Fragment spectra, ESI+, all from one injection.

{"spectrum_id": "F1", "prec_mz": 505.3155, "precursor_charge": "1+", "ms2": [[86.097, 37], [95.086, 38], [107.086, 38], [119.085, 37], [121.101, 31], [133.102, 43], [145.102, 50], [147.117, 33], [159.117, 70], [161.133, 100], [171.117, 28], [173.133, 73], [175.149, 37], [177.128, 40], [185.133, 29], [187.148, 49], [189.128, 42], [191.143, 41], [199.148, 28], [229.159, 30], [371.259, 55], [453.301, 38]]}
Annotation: Fragments with one fitting formula: 173.133 C13H17+, 171.117 C13H15+, 161.133 C12H17+, 159.117 C12H15+, 147.117 C11H15+, 145.102 C11H13+, 133.102 C10H13+, 121.101 C9H13+, 119.085 C9H11+, 107.086 C8H11+, 95.086 C7H11+, 86.097 C5H12N+. Commonly read as 86.097 (leucine or isoleucine immonium), though other structures fit. No formula scored well. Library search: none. Retention 215 s.

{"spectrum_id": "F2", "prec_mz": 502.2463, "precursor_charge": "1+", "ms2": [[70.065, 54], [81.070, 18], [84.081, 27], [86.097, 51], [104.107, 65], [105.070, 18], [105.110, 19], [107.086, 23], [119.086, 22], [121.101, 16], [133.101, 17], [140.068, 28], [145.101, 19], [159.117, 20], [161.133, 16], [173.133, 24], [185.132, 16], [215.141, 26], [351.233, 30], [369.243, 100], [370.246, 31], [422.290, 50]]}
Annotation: Tentative composition C24H40NO8S+. Class: Steroids and steroid derivatives. Retention 215 s.
Fragment ions: 81.070: C6H9+; 105.070: C8H9+; 107.086: C8H11+; 119.086: C9H11+; 121.101: C9H13+; 133.101: C10H13+; 145.101: C11H13+; 159.117: C12H15+; 161.133: C12H17+; 173.133: C13H17+; 185.132: C14H17+; 422.290: C24H40NO5+ (loss of SO3)

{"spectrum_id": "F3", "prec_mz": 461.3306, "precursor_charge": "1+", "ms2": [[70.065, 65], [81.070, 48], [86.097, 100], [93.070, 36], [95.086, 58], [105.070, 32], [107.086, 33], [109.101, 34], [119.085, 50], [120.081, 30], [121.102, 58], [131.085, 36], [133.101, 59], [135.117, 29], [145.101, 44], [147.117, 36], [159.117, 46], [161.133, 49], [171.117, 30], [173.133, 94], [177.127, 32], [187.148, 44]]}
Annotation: Fragments with one fitting formula: 173.133 C13H17+, 171.117 C13H15+, 161.133 C12H17+, 159.117 C12H15+, 147.117 C11H15+, 145.101 C11H13+, 135.117 C10H15+, 133.101 C10H13+, 131.085 C10H11+, 121.102 C9H13+, 119.085 C9H11+, 109.101 C8H13+, 107.086 C8H11+, 105.070 C8H9+, 95.086 C7H11+, 93.070 C7H9+, 86.097 C5H12N+, 81.070 C6H9+, 70.065 C4H8N+. Commonly read as 86.097 (leucine or isoleucine immonium), 70.065 (proline immonium), though other structures fit. No formula scored well. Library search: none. Retention 216 s.

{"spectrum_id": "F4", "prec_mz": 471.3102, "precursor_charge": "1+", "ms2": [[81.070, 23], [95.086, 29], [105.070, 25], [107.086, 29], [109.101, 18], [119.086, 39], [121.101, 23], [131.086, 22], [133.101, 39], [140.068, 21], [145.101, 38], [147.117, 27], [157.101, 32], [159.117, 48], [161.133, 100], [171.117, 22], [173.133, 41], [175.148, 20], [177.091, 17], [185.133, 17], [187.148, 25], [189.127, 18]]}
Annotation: Ion C29H43O5+, likely [M+H]+ of C29H42O5; structure open. Retention 216 s.
Fragment ions: 81.070: C6H9+; 95.086: C7H11+; 105.070: C8H9+; 107.086: C8H11+; 109.101: C8H13+; 119.086: C9H11+; 121.101: C9H13+; 131.086: C10H11+; 133.101: C10H13+; 145.101: C11H13+; 147.117: C11H15+; 157.101: C12H13+; 159.117: C12H15+; 161.133: C12H17+; 171.117: C13H15+; 173.133: C13H17+; 175.148: C13H19+; 177.091: C11H13O2+; 185.133: C14H17+; 187.148: C14H19+; 189.127: C13H17O+

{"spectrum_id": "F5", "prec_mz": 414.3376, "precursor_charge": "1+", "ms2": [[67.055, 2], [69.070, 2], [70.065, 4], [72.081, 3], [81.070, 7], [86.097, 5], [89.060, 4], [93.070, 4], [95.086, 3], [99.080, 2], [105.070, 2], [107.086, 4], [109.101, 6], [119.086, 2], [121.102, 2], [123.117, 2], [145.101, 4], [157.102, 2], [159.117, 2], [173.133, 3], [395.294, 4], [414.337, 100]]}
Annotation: Tentative composition C27H44NO2+. Retention 217 s.
Ranked candidates for C27H43NO2 [M+H]+: Solasodine, CC1CCC2(NC1)OC1CC3C4CC=C5CC(O)CCC5(C)C4CCC3(C)C1C2C 0.11; Petiline, CC1CCC(C(C)C2CCC3C4CC(=O)C5CC(O)CCC5(C)C4CCC23C)=NC1 0.09; CC1=C(CCC(C)CN)OC2CC3C4CC=C5CC(O)CCC5(C)C4CCC3(C)C12 0.06; something else 0.74
Fragment ions: 67.055: C5H7+; 69.070: C5H9+; 70.065: C4H8N+; 72.081: C4H10N+; 81.070: C6H9+; 86.097: C5H12N+; 93.070: C7H9+; 95.086: C7H11+; 99.080: C6H11O+; 105.070: C8H9+; 107.086: C8H11+; 109.101: C8H13+; 119.086: C9H11+; 121.102: C9H13+; 123.117: C9H15+; 145.101: C11H13+; 157.102: C12H13+; 159.117: C12H15+; 173.133: C13H17+; 414.337: precursor

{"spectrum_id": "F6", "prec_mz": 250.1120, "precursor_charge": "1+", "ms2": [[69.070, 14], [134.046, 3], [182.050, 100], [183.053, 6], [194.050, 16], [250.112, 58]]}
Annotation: [M+H]+ of C11H15N5S; best candidate, uncertain: N-(3-methylbut-2-enyl)-2-methylsulfanyl-7H-purin-6-amine, CSc1nc(NCC=C(C)C)c2[nH]cnc2n1. Retention 217 s.
Ranked candidates for C11H15N5S [M+H]+: N-(3-methylbut-2-enyl)-2-methylsulfanyl-7H-purin-6-amine, CSc1nc(NCC=C(C)C)c2[nH]cnc2n1 0.62; something else 0.38
Fragment ions: 69.070: C5H9+ (loss of C6H7N5S); 182.050: C6H8N5S+ (loss of C5H8); 194.050: C7H8N5S+ (loss of C4H8); 250.112: precursor

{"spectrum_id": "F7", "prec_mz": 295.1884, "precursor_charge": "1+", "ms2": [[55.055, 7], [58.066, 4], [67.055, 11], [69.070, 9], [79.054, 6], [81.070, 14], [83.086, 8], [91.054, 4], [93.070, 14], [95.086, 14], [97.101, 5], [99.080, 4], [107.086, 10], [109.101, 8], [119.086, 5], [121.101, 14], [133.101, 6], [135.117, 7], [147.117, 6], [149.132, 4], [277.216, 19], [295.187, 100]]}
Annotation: Fragments with one fitting formula: 149.132 C11H17+, 135.117 C10H15+, 109.101 C8H13+, 97.101 C7H13+, 95.086 C7H11+, 93.070 C7H9+, 91.054 C7H7+, 83.086 C6H11+, 81.070 C6H9+, 79.054 C6H7+, 69.070 C5H9+, 67.055 C5H7+, 58.066 C3H8N+, 55.055 C4H7+. Commonly read as 91.054 (benzyl or tropylium), though other structures fit. No formula scored well. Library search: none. Retention 218 s.

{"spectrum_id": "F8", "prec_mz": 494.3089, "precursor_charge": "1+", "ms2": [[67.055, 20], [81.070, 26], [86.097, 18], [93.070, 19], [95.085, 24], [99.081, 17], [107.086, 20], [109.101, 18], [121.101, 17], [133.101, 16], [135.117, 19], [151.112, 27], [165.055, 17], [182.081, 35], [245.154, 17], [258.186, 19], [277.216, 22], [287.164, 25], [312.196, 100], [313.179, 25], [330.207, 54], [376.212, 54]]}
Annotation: Ion C27H44NO7+, likely [M+H]+ of C27H43NO7; structure open. Retention 218 s.
Fragment ions: 67.055: C5H7+; 81.070: C6H9+; 86.097: C5H12N+; 93.070: C7H9+; 95.085: C7H11+; 99.081: C6H11O+; 107.086: C8H11+; 109.101: C8H13+; 121.101: C9H13+; 133.101: C10H13+; 135.117: C10H15+; 151.112: C10H15O+; 165.055: C9H9O3+; 182.081: C9H12NO3+; 245.154: C16H21O2+; 258.186: C17H24NO+; 277.216: C18H29O2+; 287.164: C18H23O3+; 330.207: C20H28NO3+ (loss of C7H16O4); 376.212: C21H30NO5+ (loss of C6H14O2)

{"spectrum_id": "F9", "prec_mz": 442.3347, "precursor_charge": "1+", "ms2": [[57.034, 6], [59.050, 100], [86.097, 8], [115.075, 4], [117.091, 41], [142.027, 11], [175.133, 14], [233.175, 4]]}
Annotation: [M+NH4]+ of C21H44O8, probably PPG (7), CC(O)COC(C)COC(C)COC(C)COC(C)COC(C)COC(C)CO. Class: Organooxygen compounds. Retention 218 s.
Ranked candidates for C21H44O8 [M+NH4]+: PPG (7), CC(O)COC(C)COC(C)COC(C)COC(C)COC(C)COC(C)CO 0.83; CC(O)COCC(C)OCC(C)OCC(C)OCC(C)OCC(C)OCC(C)O 0.03; something else 0.14
Fragment ions: 57.034: C3H5O+; 59.050: C3H7O+; 117.091: C6H13O2+; 142.027: C6H6O4+•; 175.133: C9H19O3+

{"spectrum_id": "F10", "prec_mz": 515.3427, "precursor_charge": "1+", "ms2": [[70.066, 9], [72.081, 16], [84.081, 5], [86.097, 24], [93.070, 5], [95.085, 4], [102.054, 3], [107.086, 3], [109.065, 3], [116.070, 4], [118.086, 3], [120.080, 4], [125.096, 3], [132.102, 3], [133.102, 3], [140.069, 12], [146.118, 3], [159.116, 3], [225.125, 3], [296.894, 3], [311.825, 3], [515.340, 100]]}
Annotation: Fragments with one fitting formula: 159.116 C12H15+, 133.102 C10H13+, 132.102 C6H14NO2+, 118.086 C5H12NO2+, 116.070 C5H10NO2+, 107.086 C8H11+, 102.054 C4H8NO2+, 95.085 C7H11+, 93.070 C7H9+, 86.097 C5H12N+, 84.081 C5H10N+, 72.081 C4H10N+, 70.066 C4H8N+. Commonly read as 86.097 (leucine or isoleucine immonium), 84.081 (lysine or pipecolate immonium), 70.066 (proline immonium), though other structures fit. No formula scored well. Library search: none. Retention 219 s.

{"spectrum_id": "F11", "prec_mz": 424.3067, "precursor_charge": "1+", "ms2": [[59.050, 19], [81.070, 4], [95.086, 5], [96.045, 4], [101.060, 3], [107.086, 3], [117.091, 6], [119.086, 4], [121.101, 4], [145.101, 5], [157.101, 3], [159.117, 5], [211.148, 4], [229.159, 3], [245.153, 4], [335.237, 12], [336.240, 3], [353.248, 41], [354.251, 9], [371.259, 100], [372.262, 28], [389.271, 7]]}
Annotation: Likely 3-Dehydrocholic acid, CC(CCC(=O)O)C1CCC2C3C(O)CC4CC(=O)CCC4(C)C3CC(O)C12C or a close isomer (C24H38O5, [M+NH4]+). Class: Steroids and steroid derivatives. Retention 219 s.
Ranked candidates for C24H38O5 [M+NH4]+: 3-Dehydrocholic acid, CC(CCC(=O)O)C1CCC2C3C(O)CC4CC(=O)CCC4(C)C3CC(O)C12C 0.39; something else 0.61
Fragment ions: 59.050: C3H7O+; 81.070: C6H9+; 95.086: C7H11+; 117.091: C6H13O2+; 145.101: C11H13+; 159.117: C12H15+; 211.148: C16H19+; 335.237: C24H31O+ (loss of H11NO4); 353.248: C24H33O2+ (loss of H9NO3); 371.259: C24H35O3+ (loss of 2 H2O + NH3); 389.271: C24H37O4+ (loss of H2O + NH3)

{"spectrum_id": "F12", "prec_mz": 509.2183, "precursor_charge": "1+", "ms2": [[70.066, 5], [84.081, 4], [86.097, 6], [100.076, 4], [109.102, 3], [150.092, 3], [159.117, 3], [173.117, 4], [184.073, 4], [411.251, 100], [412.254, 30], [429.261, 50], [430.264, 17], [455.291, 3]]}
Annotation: Ion C24H38NaO8S+, likely [M+Na]+ of C24H38O8S; structure open. Class: Steroids and steroid derivatives. This scan alone may not settle the call. Retention 219 s.
Ranked candidates for C24H38O8S [M+Na]+: CC(CCC(=O)O)C1CCC2C3C(O)CC4CC(OS(=O)(=O)O)CCC4(C)C3CC(=O)C12C (in silico) 0.12; CC(CCC(=O)O)C1CCC2C3C(OS(=O)(=O)O)CC4CC(=O)CCC4(C)C3CC(O)C12C 0.11; CC(CCC(=O)O)C1CCC2C3C(=O)CC4CC(O)CCC4(C)C3CC(OS(=O)(=O)O)C12C (in silico) 0.03; something else 0.74
Fragment ions: 173.117: C9H17O3+; 411.251: C24H36NaO4+ (loss of H2O4S); 429.261: C24H38NaO5+ (loss of SO3)

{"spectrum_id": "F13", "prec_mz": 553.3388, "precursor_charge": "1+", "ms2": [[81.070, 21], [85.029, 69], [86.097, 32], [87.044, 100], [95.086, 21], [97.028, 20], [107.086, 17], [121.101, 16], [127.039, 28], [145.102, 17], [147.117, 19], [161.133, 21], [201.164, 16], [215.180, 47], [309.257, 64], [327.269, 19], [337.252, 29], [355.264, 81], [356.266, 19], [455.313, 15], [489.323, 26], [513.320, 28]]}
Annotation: Neutral losses: CH2O2 + H2O to 489.323. Fragments with one fitting formula: 161.133 C12H17+, 147.117 C11H15+, 145.102 C11H13+, 121.101 C9H13+, 107.086 C8H11+, 95.086 C7H11+, 87.044 C4H7O2+, 86.097 C5H12N+, 85.029 C4H5O2+, 81.070 C6H9+. Commonly read as 86.097 (leucine or isoleucine immonium), though other structures fit. No formula scored well. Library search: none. Retention 219 s.

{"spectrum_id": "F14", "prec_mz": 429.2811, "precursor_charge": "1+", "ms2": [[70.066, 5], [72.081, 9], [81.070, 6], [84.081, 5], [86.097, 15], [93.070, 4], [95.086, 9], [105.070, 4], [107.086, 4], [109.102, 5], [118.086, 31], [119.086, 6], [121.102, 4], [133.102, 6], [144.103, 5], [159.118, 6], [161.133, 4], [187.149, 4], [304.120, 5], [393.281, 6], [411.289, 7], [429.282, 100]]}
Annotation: Fragments with one fitting formula: 161.133 C12H17+, 159.118 C12H15+, 144.103 C7H14NO2+, 133.102 C10H13+, 121.102 C9H13+, 119.086 C9H11+, 118.086 C5H12NO2+, 109.102 C8H13+, 107.086 C8H11+, 105.070 C8H9+, 95.086 C7H11+, 93.070 C7H9+, 86.097 C5H12N+, 84.081 C5H10N+, 81.070 C6H9+, 72.081 C4H10N+, 70.066 C4H8N+. Commonly read as 86.097 (leucine or isoleucine immonium), 84.081 (lysine or pipecolate immonium), 70.066 (proline immonium), though other structures fit. No formula scored well. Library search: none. Retention 219 s.

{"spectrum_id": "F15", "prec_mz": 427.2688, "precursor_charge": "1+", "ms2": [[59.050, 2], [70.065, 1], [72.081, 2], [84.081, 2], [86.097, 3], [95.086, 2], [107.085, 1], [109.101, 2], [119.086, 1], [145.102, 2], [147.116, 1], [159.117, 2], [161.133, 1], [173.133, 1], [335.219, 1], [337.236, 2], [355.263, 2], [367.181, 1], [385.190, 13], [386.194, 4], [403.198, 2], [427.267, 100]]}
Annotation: Fragments with one fitting formula: 173.133 C13H17+, 161.133 C12H17+, 159.117 C12H15+, 147.116 C11H15+, 145.102 C11H13+, 119.086 C9H11+, 109.101 C8H13+, 107.085 C8H11+, 95.086 C7H11+, 86.097 C5H12N+, 84.081 C5H10N+, 72.081 C4H10N+, 70.065 C4H8N+, 59.050 C3H7O+. Commonly read as 86.097 (leucine or isoleucine immonium), 84.081 (lysine or pipecolate immonium), though other structures fit. No formula scored well. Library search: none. Retention 221 s.

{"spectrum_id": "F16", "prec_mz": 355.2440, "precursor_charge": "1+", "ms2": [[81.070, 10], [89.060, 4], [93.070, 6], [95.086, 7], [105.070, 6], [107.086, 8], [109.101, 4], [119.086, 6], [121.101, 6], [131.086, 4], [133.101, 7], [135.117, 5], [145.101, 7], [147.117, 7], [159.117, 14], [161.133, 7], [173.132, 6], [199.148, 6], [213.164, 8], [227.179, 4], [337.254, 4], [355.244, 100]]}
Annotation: Fragments with one fitting formula: 173.132 C13H17+, 161.133 C12H17+, 159.117 C12H15+, 147.117 C11H15+, 145.101 C11H13+, 135.117 C10H15+, 133.101 C10H13+, 131.086 C10H11+, 121.101 C9H13+, 119.086 C9H11+, 109.101 C8H13+, 107.086 C8H11+, 105.070 C8H9+, 95.086 C7H11+, 93.070 C7H9+, 89.060 C4H9O2+, 81.070 C6H9+. Commonly read as 89.060 (polyethylene glycol unit), though other structures fit. No formula scored well. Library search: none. Retention 221 s.

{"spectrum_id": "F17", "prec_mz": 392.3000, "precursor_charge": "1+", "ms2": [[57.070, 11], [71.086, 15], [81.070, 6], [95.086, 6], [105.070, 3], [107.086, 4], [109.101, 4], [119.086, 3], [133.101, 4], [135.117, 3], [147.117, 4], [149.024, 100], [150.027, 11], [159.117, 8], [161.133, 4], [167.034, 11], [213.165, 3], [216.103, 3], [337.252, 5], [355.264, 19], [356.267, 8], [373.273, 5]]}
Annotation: Fragments with one fitting formula: 159.117 C12H15+, 95.086 C7H11+, 81.070 C6H9+, 71.086 C5H11+, 57.070 C4H9+. No formula scored well. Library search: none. Retention 221 s.

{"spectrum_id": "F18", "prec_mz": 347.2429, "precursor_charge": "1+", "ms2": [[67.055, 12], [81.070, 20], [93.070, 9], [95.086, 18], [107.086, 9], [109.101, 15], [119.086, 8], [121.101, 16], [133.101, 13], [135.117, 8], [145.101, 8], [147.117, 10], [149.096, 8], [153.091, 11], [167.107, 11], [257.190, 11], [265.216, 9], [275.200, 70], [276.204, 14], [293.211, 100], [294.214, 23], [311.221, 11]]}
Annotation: Ion C18H35O6+, likely [M+H]+ of C18H34O6; structure open. Class: Fatty Acyls. Retention 222 s.
Ranked candidates for C18H34O6 [M+H]+: Phloionic acid, O=C(O)CCCCCCCC(O)C(O)CCCCCCCC(=O)O 0.30; something else 0.70
Fragment ions: 67.055: C5H7+; 81.070: C6H9+; 93.070: C7H9+; 95.086: C7H11+; 107.086: C8H11+; 109.101: C8H13+; 119.086: C9H11+; 121.101: C9H13+; 133.101: C10H13+; 135.117: C10H15+; 145.101: C11H13+; 147.117: C11H15+; 149.096: C10H13O+ (loss of C8H22O5); 153.091: C9H13O2+ (loss of C9H22O4); 167.107: C10H15O2+ (loss of C8H20O4); 257.190: C18H25O+ (loss of H10O5); 265.216: C17H29O2+ (loss of CH6O4); 275.200: C18H27O2+ (loss of H8O4); 293.211: C18H29O3+ (loss of 3 H2O); 311.221: C18H31O4+ (loss of 2 H2O)

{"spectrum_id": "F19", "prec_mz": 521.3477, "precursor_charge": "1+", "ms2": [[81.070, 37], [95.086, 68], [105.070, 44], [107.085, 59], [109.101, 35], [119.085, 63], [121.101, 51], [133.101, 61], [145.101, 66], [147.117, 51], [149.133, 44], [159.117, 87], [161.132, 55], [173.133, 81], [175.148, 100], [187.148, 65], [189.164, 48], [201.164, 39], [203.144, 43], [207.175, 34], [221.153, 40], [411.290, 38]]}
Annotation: Fragments with one fitting formula: 173.133 C13H17+, 161.132 C12H17+, 159.117 C12H15+, 149.133 C11H17+, 147.117 C11H15+, 145.101 C11H13+, 133.101 C10H13+, 121.101 C9H13+, 119.085 C9H11+, 109.101 C8H13+, 107.085 C8H11+, 105.070 C8H9+, 95.086 C7H11+, 81.070 C6H9+. No formula scored well. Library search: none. Retention 223 s.

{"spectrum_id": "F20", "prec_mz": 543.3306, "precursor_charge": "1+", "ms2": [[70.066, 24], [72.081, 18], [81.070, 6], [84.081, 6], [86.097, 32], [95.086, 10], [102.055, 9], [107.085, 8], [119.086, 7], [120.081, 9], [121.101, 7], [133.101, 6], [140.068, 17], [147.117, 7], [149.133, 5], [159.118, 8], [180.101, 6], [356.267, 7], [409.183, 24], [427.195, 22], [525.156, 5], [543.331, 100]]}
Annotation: Fragments with one fitting formula: 159.118 C12H15+, 149.133 C11H17+, 147.117 C11H15+, 133.101 C10H13+, 121.101 C9H13+, 119.086 C9H11+, 107.085 C8H11+, 102.055 C4H8NO2+, 95.086 C7H11+, 86.097 C5H12N+, 84.081 C5H10N+, 81.070 C6H9+, 72.081 C4H10N+, 70.066 C4H8N+. Commonly read as 86.097 (leucine or isoleucine immonium), 84.081 (lysine or pipecolate immonium), 70.066 (proline immonium), though other structures fit. No formula scored well. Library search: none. Retention 223 s.

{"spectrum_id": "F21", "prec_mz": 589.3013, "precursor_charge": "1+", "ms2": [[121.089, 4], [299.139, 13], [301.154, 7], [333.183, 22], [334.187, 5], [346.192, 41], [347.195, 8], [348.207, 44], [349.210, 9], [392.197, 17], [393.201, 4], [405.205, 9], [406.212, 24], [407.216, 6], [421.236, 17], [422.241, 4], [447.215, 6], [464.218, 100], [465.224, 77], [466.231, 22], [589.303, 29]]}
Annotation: Ion C33H41N4O6+, likely [M+H]+ of C33H40N4O6; structure open. Class: Tetrapyrroles and derivatives. Retention 223 s.
Ranked candidates for C33H40N4O6 [M+H]+: CC=C1C(=CC2=NC(=Cc3[nH]c(CC4NC(=O)C(CC)=C4C)c(C)c3CCC(=O)O)C(CCC(=O)O)=C2C)NC(=O)C1C (in silico) 0.10; something else 0.90
Fragment ions: 299.139: C17H19N2O3+; 301.154: C17H21N2O3+; 333.183: C21H23N3O+•; 346.192: C22H24N3O+; 348.207: C22H26N3O+; 392.197: C23H26N3O3+ (loss of C10H15NO3); 406.212: C24H28N3O3+ (loss of C9H13NO3); 464.218: C26H30N3O5+ (loss of C7H11NO); 465.224: C26H31N3O5+•; 589.303: precursor

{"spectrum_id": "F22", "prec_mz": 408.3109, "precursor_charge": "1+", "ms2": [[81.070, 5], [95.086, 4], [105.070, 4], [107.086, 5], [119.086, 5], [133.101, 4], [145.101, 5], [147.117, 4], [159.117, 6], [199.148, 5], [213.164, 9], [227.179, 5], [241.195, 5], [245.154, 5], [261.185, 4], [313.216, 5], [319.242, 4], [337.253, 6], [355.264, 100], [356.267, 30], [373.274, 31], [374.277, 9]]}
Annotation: [M+NH4]+ of C24H38O4; a weak lead is 7alpha-hydroxy-3-oxo-5beta-cholan-24-oate, CC(CCC(=O)O)C1CCC2C3C(O)CC4CC(=O)CCC4(C)C3CCC12C or something close to it. Class: Steroids and steroid derivatives. Retention 224 s.
Ranked candidates for C24H38O4 [M+NH4]+: Apocholic acid, CC(CCC(=O)O)C1CCC2=C3CCC4CC(O)CCC4(C)C3CC(O)C21C 0.30; 7alpha-hydroxy-3-oxo-5beta-cholan-24-oate, CC(CCC(=O)O)C1CCC2C3C(O)CC4CC(=O)CCC4(C)C3CCC12C 0.12; something else 0.58
Fragment ions: 81.070: C6H9+; 95.086: C7H11+; 105.070: C8H9+; 107.086: C8H11+; 119.086: C9H11+; 133.101: C10H13+; 145.101: C11H13+; 159.117: C12H15+; 199.148: C15H19+; 213.164: C16H21+ (loss of C8H21NO4); 313.216: C21H29O2+ (loss of C3H13NO2); 337.253: C24H33O+ (loss of H9NO3); 355.264: C24H35O2+ (loss of 2 H2O + NH3); 373.274: C24H37O3+ (loss of H2O + NH3)

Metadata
Organism or sample type: Mus musculus
Instrument: Q Exactive
Preparation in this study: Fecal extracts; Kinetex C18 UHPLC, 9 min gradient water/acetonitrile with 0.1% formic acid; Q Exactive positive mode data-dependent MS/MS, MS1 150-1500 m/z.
Material: feces
Strain: C57BL/6N
Method: C18 UHPLC, Q Exactive, positive mode
Dataset: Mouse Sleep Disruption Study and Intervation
Keywords: Sleep Disruption
